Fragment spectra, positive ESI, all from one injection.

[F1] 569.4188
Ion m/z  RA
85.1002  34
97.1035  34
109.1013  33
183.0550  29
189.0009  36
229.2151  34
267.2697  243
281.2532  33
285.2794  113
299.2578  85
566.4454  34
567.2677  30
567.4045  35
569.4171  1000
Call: Ion formula probably C34H58NaO5+. Another ion of the same compound would help confirm this. RT 683 s.

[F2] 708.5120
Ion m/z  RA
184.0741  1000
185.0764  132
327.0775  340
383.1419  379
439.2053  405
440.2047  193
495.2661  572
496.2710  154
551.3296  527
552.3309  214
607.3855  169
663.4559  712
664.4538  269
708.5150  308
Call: Losses from the precursor: C2H7N to 663.4559. RT 726 s.

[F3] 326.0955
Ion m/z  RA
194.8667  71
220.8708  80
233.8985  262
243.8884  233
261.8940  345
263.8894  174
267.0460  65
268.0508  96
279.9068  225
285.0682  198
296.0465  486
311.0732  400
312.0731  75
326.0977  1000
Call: Ion formula probably C17H16N3O2S+. This scan alone may not settle the call. RT 764 s.

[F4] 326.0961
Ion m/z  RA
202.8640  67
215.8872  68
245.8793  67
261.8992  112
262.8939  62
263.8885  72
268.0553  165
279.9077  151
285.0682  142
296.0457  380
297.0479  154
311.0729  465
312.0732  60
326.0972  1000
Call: Ion formula probably C17H16N3O2S+. RT 871 s.

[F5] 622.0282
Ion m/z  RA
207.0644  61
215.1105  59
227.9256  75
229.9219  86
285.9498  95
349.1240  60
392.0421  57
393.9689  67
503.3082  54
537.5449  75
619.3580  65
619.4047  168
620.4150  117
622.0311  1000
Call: Not annotated. RT 872 s.

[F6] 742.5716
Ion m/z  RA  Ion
86.0962  39
124.9998  65  C2H6O4P+
146.9811  34
184.0733  1000  C5H15NO4P+
185.0785  33
542.4985  21
601.5217  51  C39H69O4+
605.4904  22
725.5599  43
726.5633  34
742.5663  241
Call: Ion formula probably C42H81NO7P+. This scan alone may not settle the call. Confidence 0.68. RT 880 s.

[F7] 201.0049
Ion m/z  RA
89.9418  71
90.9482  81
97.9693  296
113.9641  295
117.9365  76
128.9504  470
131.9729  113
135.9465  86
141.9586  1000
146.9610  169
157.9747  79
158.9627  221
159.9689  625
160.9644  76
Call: Likely inorganic or metal-containing ion. Confidence 0.80. RT 900 s.

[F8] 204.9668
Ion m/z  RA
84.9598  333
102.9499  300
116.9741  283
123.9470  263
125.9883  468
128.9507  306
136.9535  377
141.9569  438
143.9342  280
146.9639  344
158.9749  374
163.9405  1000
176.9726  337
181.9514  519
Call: Likely inorganic or metal-containing ion. Confidence 0.65. RT 901 s.

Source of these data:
Organism or sample type: Homo sapiens
Acquired on: maXis 4G
Preparation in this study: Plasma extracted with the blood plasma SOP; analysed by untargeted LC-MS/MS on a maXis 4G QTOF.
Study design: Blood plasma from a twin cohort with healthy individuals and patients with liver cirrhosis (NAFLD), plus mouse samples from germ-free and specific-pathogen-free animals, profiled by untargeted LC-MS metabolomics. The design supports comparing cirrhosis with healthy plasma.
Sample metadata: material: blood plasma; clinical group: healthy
Project: Nobel twin study blood plasma
MassIVE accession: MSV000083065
